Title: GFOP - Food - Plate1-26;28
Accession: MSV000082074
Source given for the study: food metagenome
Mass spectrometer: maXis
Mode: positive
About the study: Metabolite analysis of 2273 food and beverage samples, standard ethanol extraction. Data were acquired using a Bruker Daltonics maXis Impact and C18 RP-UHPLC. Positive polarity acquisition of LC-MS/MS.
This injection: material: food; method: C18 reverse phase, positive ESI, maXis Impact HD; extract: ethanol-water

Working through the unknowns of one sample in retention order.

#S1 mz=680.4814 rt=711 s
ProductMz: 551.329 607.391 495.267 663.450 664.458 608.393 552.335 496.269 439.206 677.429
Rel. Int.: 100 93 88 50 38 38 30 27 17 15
label: [C34H48O4P+ loss of C8H19N] [C38H56O4P+ loss of C4H11N] [C30H40O4P+ loss of C12H27N] - - - - - [C26H32O4P+] -
Interpretation: Likely Tris(2,4-di-tert-butylphenyl)phosphate, CC(C)(C)c1ccc(OP(=O)(Oc2ccc(C(C)(C)C)cc2C(C)(C)C)Oc2ccc(C(C)(C)C)cc2C(C)(C)C)c(C(C)(C)C)c1 (C42H63O4P, [M+NH4]+).
Candidates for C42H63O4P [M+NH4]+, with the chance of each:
- Tris(2,4-di-tert-butylphenyl)phosphate, CC(C)(C)c1ccc(OP(=O)(Oc2ccc(C(C)(C)C)cc2C(C)(C)C)Oc2ccc(C(C)(C)C)cc2C(C)(C)C)c(C(C)(C)C)c1, p=0.80
- not listed, p=0.20

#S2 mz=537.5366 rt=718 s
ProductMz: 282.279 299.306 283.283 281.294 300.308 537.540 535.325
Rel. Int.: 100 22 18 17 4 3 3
label: [C18H36NO+] [C18H39N2O+] - [C18H37N2+] - [C34H69N2O2+ (precursor)] -
Interpretation: [M+H]+ of C34H68N2O2; a weak lead is N-[2-(hexadecanoylamino)ethyl]hexadecanamide, CCCCCCCCCCCCCCCC(=O)NCCNC(=O)CCCCCCCCCCCCCCC or something close to it.
Candidates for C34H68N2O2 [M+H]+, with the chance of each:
- N-[2-(hexadecanoylamino)ethyl]hexadecanamide, CCCCCCCCCCCCCCCC(=O)NCCNC(=O)CCCCCCCCCCCCCCC, p=0.68
- not listed, p=0.32

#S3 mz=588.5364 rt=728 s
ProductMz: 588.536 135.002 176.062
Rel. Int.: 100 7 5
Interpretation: Tentative composition C38H70NO3+. A better scan would help confirm this.

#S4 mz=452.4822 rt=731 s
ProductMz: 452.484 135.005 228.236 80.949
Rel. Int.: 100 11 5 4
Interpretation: Ion formula C30H62NO+; adduct and structure open. A better scan would help confirm this.

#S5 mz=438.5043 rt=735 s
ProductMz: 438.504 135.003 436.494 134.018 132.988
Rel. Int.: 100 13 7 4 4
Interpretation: Ion formula C30H64N+; adduct and structure open. A better scan would help confirm this.

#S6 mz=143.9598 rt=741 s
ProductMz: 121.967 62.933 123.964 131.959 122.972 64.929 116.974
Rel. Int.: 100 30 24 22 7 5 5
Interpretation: Likely inorganic or metal-containing ion.

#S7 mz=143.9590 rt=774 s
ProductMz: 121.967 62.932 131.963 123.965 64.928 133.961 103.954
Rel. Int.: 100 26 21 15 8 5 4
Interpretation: Likely inorganic or metal-containing ion.

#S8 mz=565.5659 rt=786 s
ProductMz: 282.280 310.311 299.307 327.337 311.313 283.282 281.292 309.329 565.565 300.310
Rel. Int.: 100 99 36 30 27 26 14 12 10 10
label: [C18H36NO+] [C20H40NO+] [C18H39N2O+] [C20H43N2O+] - - - - [C36H73N2O2+ (precursor)] -
Interpretation: Tentative composition C36H73N2O2+. The call may need more than this one scan.
Candidates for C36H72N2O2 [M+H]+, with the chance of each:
- N-[2-(hexadecanoylamino)ethyl]octadecanamide, CCCCCCCCCCCCCCCCCC(=O)NCCNC(=O)CCCCCCCCCCCCCCC, p=0.11
- CCCCCCCCCCCCCCCC(=O)NCCN(CC)C(=O)CCCCCCCCCCCCCCC (in silico), p=0.05
- not listed, p=0.84

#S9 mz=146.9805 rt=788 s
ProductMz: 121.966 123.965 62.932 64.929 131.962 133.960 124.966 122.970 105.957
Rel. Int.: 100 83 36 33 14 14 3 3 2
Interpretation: Likely inorganic or metal-containing ion.

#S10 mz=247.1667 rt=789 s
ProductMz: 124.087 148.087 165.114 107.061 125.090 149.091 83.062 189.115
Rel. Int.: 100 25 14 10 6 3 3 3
label: [C6H10N3+ loss of C6H9N3] [C8H10N3+ loss of C4H9N3] [C8H13N4+ loss of C4H6N2] [C6H7N2+ loss of C6H12N4] - - - -
Interpretation: Tentative composition C12H19N6+.

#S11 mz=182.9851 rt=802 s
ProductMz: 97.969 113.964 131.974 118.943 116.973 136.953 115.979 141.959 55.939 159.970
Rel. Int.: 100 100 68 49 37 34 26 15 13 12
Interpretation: Likely inorganic or metal-containing ion.
